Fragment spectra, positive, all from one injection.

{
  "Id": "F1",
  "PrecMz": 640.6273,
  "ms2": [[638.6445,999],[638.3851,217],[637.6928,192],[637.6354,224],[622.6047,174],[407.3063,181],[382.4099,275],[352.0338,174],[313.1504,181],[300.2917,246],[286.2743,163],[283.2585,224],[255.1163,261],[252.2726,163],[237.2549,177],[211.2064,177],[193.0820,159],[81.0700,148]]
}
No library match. No confident formula. Fragments with one fitting formula: 81.0700 C6H9+. Observed at 11.8 min.

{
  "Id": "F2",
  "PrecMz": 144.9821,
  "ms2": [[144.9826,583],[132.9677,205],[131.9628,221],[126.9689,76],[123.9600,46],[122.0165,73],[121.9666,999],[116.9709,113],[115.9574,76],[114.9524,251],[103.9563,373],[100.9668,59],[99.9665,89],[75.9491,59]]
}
Likely iron adduct ion: FeC3H7NO2+. A better scan would help confirm this. Observed at 11.8 min.

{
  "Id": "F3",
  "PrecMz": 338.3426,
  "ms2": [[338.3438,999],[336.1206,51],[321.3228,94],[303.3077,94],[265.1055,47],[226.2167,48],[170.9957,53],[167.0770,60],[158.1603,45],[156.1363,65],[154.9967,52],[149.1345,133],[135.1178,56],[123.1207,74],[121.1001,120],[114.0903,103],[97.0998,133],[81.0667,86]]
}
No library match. No confident formula. Observed at 11.8 min.

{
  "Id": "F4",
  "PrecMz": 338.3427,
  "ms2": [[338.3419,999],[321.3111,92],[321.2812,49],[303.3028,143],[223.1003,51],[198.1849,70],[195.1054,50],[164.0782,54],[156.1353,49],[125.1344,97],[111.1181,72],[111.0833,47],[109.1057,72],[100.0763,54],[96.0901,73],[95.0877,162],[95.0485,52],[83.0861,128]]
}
Tentative composition C22H44NO+. Observed at 11.8 min.

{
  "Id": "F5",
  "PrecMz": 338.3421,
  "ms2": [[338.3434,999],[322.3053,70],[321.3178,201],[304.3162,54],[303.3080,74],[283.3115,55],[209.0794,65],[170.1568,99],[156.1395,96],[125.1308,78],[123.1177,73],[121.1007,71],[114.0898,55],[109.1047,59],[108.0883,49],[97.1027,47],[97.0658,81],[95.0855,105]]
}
Tentative composition C22H44NO+. Observed at 11.9 min.

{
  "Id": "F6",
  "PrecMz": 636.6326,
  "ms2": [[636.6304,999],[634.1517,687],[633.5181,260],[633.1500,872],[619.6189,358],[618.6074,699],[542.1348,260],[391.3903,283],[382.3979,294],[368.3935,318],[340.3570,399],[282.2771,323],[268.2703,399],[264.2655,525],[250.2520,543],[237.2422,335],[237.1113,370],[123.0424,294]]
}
Tentative composition C41H82NO3+. A better scan would help confirm this. Much of the strong signal is not assigned to this ion. Observed at 11.9 min.

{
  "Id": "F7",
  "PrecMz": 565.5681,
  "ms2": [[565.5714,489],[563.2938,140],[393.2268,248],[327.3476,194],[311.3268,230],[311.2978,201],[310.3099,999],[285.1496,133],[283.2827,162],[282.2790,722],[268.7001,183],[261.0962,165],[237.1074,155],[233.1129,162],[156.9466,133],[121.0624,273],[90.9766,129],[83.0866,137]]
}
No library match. Candidate ion formulas, none certain: C36H73N2O2+ (score 0.18, explains 33%). Observed at 11.9 min.

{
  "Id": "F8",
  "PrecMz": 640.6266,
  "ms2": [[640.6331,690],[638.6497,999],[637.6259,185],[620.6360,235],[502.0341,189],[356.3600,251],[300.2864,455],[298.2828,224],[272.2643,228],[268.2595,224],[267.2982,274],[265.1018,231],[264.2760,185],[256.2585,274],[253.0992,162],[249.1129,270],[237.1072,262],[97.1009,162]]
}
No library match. No confident formula. Fragments with one fitting formula: 97.1009 C7H13+. Observed at 11.9 min.

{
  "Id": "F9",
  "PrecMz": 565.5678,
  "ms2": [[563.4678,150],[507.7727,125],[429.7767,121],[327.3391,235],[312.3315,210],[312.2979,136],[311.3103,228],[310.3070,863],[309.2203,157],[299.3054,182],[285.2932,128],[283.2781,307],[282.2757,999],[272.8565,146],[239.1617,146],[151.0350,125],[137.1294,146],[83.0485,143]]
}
Tentative composition C36H73N2O2+. Much of the strong signal is not assigned to this ion. Observed at 11.9 min.

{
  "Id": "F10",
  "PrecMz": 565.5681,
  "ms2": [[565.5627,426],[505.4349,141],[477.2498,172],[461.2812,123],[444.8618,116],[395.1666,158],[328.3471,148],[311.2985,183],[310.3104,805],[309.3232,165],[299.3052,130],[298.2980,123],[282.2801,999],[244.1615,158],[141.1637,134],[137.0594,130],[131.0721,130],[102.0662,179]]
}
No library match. Candidate ion formulas, none certain: C36H73N2O2+ (score 0.15, explains 43%). Fragments with one fitting formula: 141.1637 C10H21+. Observed at 11.9 min.

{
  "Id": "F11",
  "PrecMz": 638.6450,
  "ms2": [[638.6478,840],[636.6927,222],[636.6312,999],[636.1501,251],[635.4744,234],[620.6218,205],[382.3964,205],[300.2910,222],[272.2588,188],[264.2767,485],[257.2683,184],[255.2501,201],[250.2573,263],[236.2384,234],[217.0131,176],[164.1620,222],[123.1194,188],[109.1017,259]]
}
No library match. No confident formula. Fragments with one fitting formula: 109.1017 C8H13+. Observed at 12.0 min.

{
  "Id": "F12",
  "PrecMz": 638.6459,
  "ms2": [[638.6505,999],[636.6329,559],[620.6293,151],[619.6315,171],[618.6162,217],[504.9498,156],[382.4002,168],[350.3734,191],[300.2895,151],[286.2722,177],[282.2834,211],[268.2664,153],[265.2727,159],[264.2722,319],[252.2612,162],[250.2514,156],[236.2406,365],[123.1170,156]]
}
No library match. No confident formula. Fragments with one fitting formula: 123.1170 C9H15+. Observed at 12.0 min.

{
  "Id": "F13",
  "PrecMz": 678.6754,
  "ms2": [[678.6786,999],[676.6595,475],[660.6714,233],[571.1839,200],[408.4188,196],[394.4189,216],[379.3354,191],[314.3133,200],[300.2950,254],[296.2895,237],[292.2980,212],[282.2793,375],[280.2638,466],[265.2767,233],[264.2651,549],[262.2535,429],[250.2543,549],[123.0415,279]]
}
Tentative composition C44H88NO3+. Observed at 12.0 min.

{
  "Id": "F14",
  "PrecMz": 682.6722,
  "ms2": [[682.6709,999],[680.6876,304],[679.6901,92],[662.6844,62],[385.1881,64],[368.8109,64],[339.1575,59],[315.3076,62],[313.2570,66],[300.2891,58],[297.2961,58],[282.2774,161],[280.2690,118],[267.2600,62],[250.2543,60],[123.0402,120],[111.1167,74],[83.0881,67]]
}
Tentative composition C43H88NO4+. Another ion of the same compound would help confirm this. Observed at 12.0 min.

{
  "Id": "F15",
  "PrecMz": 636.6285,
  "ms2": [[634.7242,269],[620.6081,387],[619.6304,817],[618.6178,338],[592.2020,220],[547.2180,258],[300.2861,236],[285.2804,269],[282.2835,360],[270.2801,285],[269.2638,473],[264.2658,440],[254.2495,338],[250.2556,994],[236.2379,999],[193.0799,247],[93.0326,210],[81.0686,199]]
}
Likely the lipid Cer 41:1;O2 (C41H81NO3, [M+H]+). Much of the strong signal is not assigned to this ion. Observed at 12.0 min.

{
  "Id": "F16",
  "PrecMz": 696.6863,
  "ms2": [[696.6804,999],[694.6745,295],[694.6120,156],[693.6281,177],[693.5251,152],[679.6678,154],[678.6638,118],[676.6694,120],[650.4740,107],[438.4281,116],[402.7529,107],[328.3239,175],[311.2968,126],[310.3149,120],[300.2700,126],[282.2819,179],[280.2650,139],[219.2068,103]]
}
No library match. No confident formula. Observed at 12.0 min.

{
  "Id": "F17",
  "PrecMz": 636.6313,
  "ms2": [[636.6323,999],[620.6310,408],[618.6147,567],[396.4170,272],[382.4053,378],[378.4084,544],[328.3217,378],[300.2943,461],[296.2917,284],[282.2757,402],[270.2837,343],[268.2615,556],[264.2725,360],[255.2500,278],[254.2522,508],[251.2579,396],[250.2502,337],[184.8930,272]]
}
Tentative composition C41H82NO3+. A better scan would help confirm this. Much of the strong signal is not assigned to this ion. Observed at 12.1 min.

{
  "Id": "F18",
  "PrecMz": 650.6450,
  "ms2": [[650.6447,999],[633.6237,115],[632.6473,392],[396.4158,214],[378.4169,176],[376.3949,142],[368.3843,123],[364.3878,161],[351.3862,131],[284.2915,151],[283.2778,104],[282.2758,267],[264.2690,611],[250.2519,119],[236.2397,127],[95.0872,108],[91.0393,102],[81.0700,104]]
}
C42H84NO3+; most likely C42H83NO3 as [M+H]+. No structure assigned. Observed at 12.1 min.

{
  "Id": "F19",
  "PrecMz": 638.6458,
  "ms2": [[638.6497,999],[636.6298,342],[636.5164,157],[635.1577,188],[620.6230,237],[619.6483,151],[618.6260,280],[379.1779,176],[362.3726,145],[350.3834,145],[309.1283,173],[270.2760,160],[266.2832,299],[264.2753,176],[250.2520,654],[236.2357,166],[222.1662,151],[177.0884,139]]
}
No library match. Candidate ion formulas, none certain: C41H84NO3+ (score 0.25, explains 31%). Observed at 12.1 min.

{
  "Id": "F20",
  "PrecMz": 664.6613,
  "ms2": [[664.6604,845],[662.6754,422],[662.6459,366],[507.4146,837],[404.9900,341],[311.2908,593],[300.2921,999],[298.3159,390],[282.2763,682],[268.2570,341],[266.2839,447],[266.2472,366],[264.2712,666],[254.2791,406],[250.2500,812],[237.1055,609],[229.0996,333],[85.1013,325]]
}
Tentative composition C43H86NO3+. A better scan would help confirm this. Much of the strong signal is not assigned to this ion. Observed at 12.1 min.

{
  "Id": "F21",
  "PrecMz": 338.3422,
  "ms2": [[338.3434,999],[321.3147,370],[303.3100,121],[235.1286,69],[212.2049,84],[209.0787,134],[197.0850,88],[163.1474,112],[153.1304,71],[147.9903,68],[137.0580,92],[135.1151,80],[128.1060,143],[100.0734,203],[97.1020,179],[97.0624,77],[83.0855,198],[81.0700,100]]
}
Tentatively the lipid FA 22:1 amide (C22H43NO, [M+H]+). Observed at 12.1 min.

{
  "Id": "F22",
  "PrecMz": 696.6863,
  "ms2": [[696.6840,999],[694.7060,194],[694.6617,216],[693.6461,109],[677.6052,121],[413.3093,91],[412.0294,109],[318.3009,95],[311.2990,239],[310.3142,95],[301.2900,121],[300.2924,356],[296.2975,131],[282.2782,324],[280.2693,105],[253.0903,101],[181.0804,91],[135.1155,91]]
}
Tentative composition C44H90NO4+. Observed at 12.1 min.

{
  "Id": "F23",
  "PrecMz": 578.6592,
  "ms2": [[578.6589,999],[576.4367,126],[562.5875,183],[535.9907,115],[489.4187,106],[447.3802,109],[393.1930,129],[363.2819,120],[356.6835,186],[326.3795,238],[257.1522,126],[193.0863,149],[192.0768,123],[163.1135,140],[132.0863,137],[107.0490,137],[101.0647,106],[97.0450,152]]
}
Tentative composition C40H84N+. Much of the strong signal is not assigned to this ion. Observed at 12.1 min.

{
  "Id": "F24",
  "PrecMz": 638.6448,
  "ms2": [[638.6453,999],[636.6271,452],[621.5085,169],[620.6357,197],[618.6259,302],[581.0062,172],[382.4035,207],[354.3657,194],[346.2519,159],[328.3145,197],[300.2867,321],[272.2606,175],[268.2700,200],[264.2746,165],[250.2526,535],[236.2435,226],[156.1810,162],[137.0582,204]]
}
Tentative composition C41H84NO3+. Observed at 12.1 min.

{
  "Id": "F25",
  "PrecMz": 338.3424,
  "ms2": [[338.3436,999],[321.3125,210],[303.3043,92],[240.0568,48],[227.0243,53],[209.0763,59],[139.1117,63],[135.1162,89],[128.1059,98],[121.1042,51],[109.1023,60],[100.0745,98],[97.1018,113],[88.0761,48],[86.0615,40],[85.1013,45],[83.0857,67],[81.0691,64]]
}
Composition C22H44NO+; not identified further. Observed at 12.1 min.

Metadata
Organism or sample type: Citrus sinensis
MS platform: maXis 4G
Preparation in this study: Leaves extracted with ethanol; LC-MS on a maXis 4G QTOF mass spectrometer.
Extract: ethanol
Method: maXis 4G LC-MS
Material: leaf
Data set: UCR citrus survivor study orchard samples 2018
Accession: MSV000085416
